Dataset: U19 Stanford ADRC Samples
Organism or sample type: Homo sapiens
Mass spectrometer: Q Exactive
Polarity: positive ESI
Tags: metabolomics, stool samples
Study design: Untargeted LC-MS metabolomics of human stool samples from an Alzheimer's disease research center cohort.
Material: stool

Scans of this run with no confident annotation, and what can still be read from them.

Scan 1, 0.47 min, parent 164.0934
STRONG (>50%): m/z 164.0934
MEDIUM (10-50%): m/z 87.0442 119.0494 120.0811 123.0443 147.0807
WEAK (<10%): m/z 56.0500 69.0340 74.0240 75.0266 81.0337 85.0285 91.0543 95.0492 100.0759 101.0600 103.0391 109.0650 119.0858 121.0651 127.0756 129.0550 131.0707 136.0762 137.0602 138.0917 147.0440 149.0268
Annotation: Best ion formula, uncertain: C7H10N5+. Another ion of the same compound would help confirm this.

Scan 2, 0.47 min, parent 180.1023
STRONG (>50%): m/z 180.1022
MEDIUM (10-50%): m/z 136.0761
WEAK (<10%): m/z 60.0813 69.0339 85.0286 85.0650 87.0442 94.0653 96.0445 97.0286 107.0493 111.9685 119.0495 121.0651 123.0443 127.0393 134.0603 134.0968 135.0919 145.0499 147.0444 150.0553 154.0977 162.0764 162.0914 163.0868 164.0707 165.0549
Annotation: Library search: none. Formula: undetermined. Neutral losses: H2O to 162.0914, CH2O2 to 134.0968. Low-mass fragments fit 136.0761 C8H10NO+, 121.0651 C8H9O+, 85.0286 C4H5O2+.

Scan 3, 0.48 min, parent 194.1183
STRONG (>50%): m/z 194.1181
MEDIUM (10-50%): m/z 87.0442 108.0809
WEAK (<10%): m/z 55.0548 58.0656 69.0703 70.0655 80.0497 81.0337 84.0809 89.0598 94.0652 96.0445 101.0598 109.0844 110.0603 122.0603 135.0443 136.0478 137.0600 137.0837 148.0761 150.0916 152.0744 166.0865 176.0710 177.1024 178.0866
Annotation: Best ion formula, uncertain: C11H16NO2+. Confidence 0.81.

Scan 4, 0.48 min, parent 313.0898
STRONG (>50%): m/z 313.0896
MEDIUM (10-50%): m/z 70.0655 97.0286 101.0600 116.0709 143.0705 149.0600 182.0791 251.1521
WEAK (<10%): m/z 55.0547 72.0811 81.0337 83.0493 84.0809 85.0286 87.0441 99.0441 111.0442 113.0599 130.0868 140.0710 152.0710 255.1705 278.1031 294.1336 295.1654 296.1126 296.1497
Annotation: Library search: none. Formula: undetermined. Low-mass fragments fit 143.0705 C7H11O3+, 101.0600 C5H9O2+, 70.0655 C4H8N+.

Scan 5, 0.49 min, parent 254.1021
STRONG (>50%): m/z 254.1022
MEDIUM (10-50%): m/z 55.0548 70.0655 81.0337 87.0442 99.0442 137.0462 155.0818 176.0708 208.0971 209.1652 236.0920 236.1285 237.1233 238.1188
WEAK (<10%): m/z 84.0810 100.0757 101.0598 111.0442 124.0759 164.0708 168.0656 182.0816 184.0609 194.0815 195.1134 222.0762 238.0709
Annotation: Best ion formula, uncertain: C12H16NO5+. Another ion of the same compound would help confirm this. Confidence 0.89.

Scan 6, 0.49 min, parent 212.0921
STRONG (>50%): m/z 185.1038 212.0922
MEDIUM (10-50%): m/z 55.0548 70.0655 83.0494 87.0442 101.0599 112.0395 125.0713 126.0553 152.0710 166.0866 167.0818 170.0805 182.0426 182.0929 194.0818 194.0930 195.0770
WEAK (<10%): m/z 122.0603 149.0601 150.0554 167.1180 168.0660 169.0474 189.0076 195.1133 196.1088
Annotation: The ion is C10H14NO4+. A better scan would help confirm this. Confidence 0.95.

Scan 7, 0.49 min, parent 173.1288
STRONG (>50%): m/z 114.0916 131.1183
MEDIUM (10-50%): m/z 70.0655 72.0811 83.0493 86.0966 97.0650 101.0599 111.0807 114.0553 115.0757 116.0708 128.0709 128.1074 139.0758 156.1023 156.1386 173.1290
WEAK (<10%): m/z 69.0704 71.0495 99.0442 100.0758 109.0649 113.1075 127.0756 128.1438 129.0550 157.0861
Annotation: Peaks explained: 131.1183 C6H15N2O+, 128.0709 C6H10NO2+, 114.0916 C6H12NO+, 86.0966 C5H12N+. Tentatively N-(4-acetamidobutyl)acetamide, CC(=O)NCCCCNC(C)=O (C8H16N2O2, [M+H]+). Likely class: Carboxylic acids and derivatives. Confidence 0.56.
Possible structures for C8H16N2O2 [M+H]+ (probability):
- N-(4-acetamidobutyl)acetamide, CC(=O)NCCCCNC(C)=O, p=0.56
- not listed, p=0.44

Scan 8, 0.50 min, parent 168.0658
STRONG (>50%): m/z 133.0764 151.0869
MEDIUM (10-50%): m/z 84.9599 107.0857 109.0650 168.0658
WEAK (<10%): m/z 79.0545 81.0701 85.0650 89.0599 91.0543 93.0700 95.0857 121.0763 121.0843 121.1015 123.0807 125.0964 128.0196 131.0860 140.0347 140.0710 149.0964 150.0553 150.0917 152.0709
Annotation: Fragment formulas: 109.0650 C7H9O+, 85.0650 C5H9O+, 81.0701 C6H9+. Best ion formula, uncertain: C8H10NO3+. Much of the strong signal is not assigned to this ion.

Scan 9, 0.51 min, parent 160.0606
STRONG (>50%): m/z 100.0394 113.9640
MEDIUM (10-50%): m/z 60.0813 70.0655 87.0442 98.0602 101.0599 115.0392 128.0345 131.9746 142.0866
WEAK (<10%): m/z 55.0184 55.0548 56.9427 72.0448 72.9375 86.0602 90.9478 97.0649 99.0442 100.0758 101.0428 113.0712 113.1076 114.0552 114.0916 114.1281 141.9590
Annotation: Likely formula C6H9NO4 ([M+H]+, ion C6H10NO4+). Confidence 0.83.

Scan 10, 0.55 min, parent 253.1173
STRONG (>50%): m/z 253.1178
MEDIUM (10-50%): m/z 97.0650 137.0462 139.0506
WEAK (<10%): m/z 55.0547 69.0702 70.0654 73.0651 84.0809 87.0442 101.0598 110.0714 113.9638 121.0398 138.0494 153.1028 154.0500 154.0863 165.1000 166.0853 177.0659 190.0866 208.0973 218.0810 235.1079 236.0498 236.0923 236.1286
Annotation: Best ion formula, uncertain: C10H18N2NaO4+. Another ion of the same compound would help confirm this. Confidence 0.62.

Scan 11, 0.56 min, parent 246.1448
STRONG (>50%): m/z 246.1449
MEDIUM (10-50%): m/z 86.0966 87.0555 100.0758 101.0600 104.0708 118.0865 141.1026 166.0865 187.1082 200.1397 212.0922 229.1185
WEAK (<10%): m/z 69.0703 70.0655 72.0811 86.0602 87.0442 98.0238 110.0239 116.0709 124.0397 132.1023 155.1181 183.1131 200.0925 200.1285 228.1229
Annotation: Likely formula C10H19N3O4 ([M+H]+, ion C10H20N3O4+). Likely class: Carboxylic acids and derivatives. Confidence 0.99.
Possible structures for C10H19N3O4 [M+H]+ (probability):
- Asparaginyl-Isoleucine, CCC(C)C(NC(=O)C(N)CC(N)=O)C(=O)O, p=0.06
- Asn-Leu, CC(C)CC(NC(=O)C(N)CC(N)=O)C(=O)O, p=0.05
- not listed, p=0.89

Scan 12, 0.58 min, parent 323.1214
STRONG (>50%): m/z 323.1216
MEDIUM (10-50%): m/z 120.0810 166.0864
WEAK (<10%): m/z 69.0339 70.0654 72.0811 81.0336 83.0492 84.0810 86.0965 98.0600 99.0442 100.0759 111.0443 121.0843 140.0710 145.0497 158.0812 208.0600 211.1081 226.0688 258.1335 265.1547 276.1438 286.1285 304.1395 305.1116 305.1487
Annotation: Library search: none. Tentative formulas, best first: C13H20N2NaO6+, score 0.24. Neutral losses: H2O to 305.1116. Low-mass fragments fit 158.0812 C7H12NO3+, 120.0810 C8H10N+, 100.0759 C5H10NO+.

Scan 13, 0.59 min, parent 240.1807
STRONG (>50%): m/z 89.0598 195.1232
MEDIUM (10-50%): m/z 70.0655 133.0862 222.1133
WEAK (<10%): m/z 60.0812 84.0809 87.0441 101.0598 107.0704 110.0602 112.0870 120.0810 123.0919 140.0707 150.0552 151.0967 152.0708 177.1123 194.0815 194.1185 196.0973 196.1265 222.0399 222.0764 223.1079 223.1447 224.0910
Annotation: Tentatively 3,6,9,12-Tetraoxatetradecan-1-ol, CCOCCOCCOCCOCCO (C10H22O5, [M+NH4]+). A better scan would help confirm this. Confidence 0.68.
Possible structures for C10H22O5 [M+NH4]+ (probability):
- 3,6,9,12-Tetraoxatetradecan-1-ol, CCOCCOCCOCCOCCO, p=0.68
- not listed, p=0.32

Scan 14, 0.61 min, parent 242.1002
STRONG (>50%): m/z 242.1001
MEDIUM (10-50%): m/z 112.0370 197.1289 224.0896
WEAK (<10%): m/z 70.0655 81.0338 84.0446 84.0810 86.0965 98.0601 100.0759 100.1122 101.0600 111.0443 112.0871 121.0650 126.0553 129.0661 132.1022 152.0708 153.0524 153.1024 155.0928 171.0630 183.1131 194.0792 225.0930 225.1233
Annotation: The ion is C9H17NNaO5+. Confidence 1.00.

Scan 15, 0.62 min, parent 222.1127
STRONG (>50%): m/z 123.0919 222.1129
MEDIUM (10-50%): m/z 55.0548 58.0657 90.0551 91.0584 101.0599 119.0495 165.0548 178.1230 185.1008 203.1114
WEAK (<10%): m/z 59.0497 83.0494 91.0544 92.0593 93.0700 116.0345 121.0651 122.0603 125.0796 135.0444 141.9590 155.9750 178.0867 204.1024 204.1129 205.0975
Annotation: The ion is C12H16NO3+. Confidence 0.99.

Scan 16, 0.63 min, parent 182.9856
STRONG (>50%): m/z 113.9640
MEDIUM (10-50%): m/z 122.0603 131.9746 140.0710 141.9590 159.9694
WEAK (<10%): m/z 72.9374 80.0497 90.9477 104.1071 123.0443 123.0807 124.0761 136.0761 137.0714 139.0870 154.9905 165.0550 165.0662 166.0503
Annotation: Likely inorganic or metal-containing ion. Confidence 0.80.

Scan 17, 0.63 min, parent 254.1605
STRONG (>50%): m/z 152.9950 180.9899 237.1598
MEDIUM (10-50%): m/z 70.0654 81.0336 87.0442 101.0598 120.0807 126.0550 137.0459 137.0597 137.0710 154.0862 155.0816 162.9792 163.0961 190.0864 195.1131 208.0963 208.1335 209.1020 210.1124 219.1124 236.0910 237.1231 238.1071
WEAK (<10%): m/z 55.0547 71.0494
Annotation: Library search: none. Formula: undetermined. Neutral losses: C2H7N to 209.1020, C3H9NO2 to 163.0961. Low-mass fragments fit 155.0816 C7H11N2O2+, 137.0710 C7H9N2O+, 137.0459 C5H5N4O+.

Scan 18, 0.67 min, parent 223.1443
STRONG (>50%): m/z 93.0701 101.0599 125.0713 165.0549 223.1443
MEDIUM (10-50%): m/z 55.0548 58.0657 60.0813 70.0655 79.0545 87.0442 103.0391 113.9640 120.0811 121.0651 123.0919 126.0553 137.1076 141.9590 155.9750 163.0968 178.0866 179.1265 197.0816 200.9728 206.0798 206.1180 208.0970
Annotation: Best ion formula, uncertain: C12H19N2O2+. Confidence 0.86.

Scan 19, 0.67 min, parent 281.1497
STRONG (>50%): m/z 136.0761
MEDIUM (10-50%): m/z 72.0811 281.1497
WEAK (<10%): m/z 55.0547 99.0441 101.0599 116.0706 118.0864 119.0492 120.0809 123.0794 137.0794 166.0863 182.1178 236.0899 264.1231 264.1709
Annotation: Tentatively Val-Tyr, CC(C)C(N)C(=O)NC(Cc1ccc(O)cc1)C(=O)O or a related isomer (C14H20N2O4, [M+H]+). Confidence 0.66.
Possible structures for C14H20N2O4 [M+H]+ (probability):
- Val-Tyr, CC(C)C(N)C(=O)NC(Cc1ccc(O)cc1)C(=O)O, p=0.21
- Tyrosyl-Valine, CC(C)C(NC(=O)C(N)Cc1ccc(O)cc1)C(=O)O, p=0.05
- not listed, p=0.74
